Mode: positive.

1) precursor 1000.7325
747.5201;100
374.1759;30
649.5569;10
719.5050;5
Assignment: Tentatively the lipid PS O-51:5 (C57H104NO9P, [M+Na]+). (p = 0.56). Eluted at 22.9 min.
Fragment ions: 649.5569 C44H73O3+ | 374.1759 C24H24NO3+

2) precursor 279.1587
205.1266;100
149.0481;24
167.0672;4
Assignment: Tentative composition C16H23O4+. Much of the strong signal is not assigned to this ion. Eluted at 23.0 min.

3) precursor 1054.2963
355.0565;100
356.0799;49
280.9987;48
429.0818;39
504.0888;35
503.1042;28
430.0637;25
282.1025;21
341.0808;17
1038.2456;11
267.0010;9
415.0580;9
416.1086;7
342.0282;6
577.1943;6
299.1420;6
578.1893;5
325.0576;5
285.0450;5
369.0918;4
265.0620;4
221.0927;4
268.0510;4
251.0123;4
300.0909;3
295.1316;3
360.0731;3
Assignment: Reads as siloxane background ion. A better scan would help confirm this. (p = 0.93). Eluted at 25.0 min.

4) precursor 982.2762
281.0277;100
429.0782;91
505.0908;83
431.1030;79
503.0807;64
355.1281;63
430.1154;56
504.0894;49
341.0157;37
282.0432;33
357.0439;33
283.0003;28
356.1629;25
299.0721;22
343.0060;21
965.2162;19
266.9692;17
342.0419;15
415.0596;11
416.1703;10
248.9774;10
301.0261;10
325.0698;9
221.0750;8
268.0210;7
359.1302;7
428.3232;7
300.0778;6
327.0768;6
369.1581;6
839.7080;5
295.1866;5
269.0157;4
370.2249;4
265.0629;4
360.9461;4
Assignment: Reads as siloxane background ion. A better scan would help confirm this. (p = 0.93). Eluted at 24.6 min.

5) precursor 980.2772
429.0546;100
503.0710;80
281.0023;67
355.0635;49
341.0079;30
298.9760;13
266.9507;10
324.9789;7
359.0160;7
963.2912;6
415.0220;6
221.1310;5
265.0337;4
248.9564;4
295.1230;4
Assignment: Reads as siloxane background ion. A better scan would help confirm this. (p = 0.93). Eluted at 24.6 min.

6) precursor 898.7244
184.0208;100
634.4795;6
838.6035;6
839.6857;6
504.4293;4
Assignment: Composition C52H101NO8P+; not identified further. A better scan would help confirm this. Eluted at 24.9 min.

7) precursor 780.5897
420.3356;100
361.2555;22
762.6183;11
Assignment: Tentative composition C45H83NO7P+. A better scan would help confirm this. (p = 0.73). Eluted at 23.0 min.

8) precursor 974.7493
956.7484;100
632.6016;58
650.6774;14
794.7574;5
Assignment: Tentative composition C54H104NO13+. Eluted at 23.9 min.

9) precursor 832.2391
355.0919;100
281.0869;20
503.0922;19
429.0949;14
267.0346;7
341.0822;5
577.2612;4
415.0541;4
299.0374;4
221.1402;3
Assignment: Reads as siloxane background ion. A better scan would help confirm this. (p = 0.93). Eluted at 23.5 min.

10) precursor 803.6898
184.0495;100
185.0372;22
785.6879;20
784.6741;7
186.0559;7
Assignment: Tentatively the lipid PE-Cer 44:1;O2 (C46H93N2O6P, [M+H]+). What was isolated is the M+2 isotope of that ion. (p = 0.61). Eluted at 23.7 min.

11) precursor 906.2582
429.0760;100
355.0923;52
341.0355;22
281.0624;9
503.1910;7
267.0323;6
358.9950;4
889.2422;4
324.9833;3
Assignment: Reads as siloxane background ion. A better scan would help confirm this. (p = 0.93). Eluted at 24.1 min.

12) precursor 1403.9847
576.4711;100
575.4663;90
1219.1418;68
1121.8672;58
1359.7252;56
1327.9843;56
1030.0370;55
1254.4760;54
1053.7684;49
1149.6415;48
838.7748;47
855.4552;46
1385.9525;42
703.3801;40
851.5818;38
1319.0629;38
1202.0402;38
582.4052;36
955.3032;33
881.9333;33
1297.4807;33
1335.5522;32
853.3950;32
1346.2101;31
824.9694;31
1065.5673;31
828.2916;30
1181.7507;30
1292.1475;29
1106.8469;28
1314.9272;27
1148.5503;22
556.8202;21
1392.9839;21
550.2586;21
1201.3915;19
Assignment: Tentative composition C77H145O17P2+. This ion alone may not settle the call. Eluted at 24.9 min.

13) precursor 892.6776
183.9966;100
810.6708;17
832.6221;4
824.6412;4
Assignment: Composition C52H95NO8P+; not identified further. A better scan would help confirm this. Much of the strong signal is not assigned to this ion. Eluted at 22.8 min.

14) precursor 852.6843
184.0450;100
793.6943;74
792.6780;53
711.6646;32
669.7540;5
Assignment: Tentative composition C50H95NO7P+. A better scan would help confirm this. Eluted at 23.9 min.

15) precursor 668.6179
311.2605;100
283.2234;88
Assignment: Composition C41H82NO5+; not identified further. Likely class: Glycerolipids. A better scan would help confirm this. (p = 0.96). Eluted at 23.2 min.
Fragment ions: 311.2605 C22H33N+•

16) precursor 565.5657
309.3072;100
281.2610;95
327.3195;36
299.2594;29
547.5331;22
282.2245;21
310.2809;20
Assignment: Composition C36H73N2O2+; not identified further. A better scan would help confirm this. Much of the strong signal is not assigned to this ion. Eluted at 22.8 min.

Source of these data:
Organism: Homo sapiens
Mass spectrometer: LTQ Orbitrap Velos
This injection: method: positive ion mode lipidomics, LC-MS/MS; strain: Huh7 cell line; material: cultured cells (lipid extract); time: 24 h post infection; treatment: Zika virus infection
Study: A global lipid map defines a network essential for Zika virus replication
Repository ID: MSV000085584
